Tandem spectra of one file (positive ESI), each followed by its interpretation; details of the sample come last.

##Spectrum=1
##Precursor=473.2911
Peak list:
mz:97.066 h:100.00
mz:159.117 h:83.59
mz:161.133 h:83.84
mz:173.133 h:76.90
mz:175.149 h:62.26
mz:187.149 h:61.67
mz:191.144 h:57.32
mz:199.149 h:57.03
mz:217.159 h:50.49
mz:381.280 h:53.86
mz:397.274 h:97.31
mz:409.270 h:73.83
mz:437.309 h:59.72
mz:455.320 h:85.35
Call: Best ion formula, uncertain: C28H41O6+. (p = 0.81). Retention 15.6 min.

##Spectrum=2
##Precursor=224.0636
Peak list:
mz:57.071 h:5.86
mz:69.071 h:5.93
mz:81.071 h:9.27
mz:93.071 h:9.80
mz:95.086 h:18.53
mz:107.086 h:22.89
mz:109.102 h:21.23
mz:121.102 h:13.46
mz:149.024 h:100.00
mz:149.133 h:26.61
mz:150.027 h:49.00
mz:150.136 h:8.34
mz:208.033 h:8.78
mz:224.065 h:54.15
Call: Unassigned. Retention 15.7 min.

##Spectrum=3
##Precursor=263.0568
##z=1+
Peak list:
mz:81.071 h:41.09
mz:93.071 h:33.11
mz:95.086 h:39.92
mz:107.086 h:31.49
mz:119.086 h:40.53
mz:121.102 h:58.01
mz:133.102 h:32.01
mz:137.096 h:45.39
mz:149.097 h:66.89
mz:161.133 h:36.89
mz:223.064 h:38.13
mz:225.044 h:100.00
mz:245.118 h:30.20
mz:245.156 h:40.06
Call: By mass alone: 119.086 C9H11+, 107.086 C8H11+, 93.071 C7H9+. Retention 15.7 min.

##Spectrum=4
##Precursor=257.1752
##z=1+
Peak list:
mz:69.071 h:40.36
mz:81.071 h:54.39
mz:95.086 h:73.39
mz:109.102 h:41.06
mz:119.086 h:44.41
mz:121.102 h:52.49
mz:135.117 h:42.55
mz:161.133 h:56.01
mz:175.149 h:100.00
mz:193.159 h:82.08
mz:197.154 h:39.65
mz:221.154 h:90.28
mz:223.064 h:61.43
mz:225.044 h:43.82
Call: Ion C14H25O4+, likely [M+H]+ of C14H24O4; structure open. (p = 0.91). Retention 15.7 min.

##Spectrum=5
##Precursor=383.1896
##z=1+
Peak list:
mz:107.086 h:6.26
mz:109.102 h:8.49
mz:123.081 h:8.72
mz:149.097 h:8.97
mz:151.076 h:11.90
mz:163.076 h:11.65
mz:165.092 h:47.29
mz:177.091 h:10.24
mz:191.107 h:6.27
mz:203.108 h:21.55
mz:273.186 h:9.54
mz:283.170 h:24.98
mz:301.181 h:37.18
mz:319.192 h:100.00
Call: Ranked ion formulas (unconfirmed): C20H31O5S+ 0.83. By mass alone: 123.081 C8H11O+, 109.102 C8H13+, 107.086 C8H11+. Retention 15.7 min.

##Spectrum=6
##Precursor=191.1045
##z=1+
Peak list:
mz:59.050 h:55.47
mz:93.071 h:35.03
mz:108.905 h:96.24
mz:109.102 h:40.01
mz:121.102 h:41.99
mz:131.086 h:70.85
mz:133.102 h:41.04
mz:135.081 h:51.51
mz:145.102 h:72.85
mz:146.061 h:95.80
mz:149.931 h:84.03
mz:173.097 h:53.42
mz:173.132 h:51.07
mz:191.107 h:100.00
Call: Best ion formula, uncertain: C12H15O2+. (p = 0.84). Retention 15.8 min.

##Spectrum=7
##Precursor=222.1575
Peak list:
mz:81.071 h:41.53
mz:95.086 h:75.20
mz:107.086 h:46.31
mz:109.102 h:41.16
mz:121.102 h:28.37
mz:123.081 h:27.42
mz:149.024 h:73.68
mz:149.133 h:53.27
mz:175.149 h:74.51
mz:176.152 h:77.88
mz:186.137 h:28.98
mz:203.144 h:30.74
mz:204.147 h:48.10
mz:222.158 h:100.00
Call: Composition C14H21O2+; not identified further. What was isolated is the M+1 isotope of that ion. (p = 0.96). Retention 15.8 min.

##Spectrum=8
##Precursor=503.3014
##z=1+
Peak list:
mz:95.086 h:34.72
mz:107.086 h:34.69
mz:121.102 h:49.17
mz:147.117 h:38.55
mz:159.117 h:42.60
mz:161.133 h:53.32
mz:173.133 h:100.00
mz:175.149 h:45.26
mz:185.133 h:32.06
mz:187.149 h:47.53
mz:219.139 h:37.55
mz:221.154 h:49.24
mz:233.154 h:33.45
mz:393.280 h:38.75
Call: Ion C29H43O7+, likely [M+H]+ of C29H42O7; structure open. (p = 0.87). Retention 15.8 min.

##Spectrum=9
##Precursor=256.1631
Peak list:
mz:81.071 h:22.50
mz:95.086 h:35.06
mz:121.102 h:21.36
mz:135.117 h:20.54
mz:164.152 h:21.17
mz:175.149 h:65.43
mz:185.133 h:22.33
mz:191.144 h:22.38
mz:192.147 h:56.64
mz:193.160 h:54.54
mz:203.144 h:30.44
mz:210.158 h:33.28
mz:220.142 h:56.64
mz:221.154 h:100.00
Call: Best ion formula, uncertain: C14H23O4+. What was isolated is the M+1 isotope of that ion. (p = 0.78). Retention 15.8 min.

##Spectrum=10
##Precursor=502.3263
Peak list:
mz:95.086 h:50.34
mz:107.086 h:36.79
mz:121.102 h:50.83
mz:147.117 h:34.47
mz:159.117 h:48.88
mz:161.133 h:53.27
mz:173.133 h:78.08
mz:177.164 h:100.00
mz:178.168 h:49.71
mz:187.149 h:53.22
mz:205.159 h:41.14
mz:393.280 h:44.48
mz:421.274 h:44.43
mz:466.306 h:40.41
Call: Composition C30H45O6+; not identified further. What was isolated is the M+1 isotope of that ion. (p = 0.92). Retention 15.8 min.

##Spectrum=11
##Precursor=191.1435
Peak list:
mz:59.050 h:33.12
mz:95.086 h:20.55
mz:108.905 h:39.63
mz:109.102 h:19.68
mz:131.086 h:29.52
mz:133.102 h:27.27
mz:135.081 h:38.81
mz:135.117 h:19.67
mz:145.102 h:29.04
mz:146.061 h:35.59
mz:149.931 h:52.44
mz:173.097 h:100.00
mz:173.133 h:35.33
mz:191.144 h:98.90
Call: Ion C13H19O+, likely [M+H]+ of C13H18O; structure open. (p = 0.74). Retention 15.9 min.
Structure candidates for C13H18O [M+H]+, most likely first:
- 4-(2,6,6-trimethylcyclohex-2-en-1-ylidene)but-3-en-2-one, CC(=O)C=C=C1C(C)=CCCC1(C)C: 0.18
- Damascenone, CC=CC(=O)C1=C(C)C=CCC1(C)C: 0.14
- something else: 0.68

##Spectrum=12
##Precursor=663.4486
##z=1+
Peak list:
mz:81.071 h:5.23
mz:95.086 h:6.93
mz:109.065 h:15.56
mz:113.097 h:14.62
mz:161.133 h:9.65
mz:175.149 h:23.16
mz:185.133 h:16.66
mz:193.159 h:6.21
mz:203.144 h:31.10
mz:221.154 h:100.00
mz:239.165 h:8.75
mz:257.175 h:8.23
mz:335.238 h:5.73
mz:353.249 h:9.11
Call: Ranked ion formulas (unconfirmed): C38H63O9+ 0.77. The first would be C38H62O9 as [M+H]+. By mass alone: 161.133 C12H17+, 109.065 C7H9O+, 95.086 C7H11+, 81.071 C6H9+. Retention 15.9 min.

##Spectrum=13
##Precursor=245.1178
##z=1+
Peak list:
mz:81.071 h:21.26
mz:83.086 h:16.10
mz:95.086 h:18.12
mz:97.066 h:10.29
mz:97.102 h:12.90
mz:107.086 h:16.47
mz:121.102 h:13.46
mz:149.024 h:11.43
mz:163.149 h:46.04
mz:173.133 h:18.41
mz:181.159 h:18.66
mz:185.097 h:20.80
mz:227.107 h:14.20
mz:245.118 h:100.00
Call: Best ion formula, uncertain: C15H17O3+. (p = 0.81). Retention 15.9 min.

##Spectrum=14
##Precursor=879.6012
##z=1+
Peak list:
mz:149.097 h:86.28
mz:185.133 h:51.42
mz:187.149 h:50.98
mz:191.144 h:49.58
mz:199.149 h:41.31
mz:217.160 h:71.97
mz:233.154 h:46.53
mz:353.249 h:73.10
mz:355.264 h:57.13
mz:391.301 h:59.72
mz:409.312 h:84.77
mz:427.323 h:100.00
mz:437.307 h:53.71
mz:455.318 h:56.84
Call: Unassigned. Retention 15.9 min.

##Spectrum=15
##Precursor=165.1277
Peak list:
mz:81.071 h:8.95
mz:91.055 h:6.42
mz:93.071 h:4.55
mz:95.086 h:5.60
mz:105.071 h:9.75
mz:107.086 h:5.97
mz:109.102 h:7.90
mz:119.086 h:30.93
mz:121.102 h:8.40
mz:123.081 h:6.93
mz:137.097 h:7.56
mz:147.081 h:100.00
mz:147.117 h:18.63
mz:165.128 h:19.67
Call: Composition C11H17O+; not identified further. Retention 16.0 min.

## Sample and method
Sample origin: Mus musculus
Mass spectrometer: Q-Exactive
Study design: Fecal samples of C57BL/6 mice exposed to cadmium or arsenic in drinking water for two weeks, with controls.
Time: 2 weeks exposure
Medium: drinking water
Method: nanoLC Q-Exactive positive DDA
Strain: C57BL/6
Material: feces
Title: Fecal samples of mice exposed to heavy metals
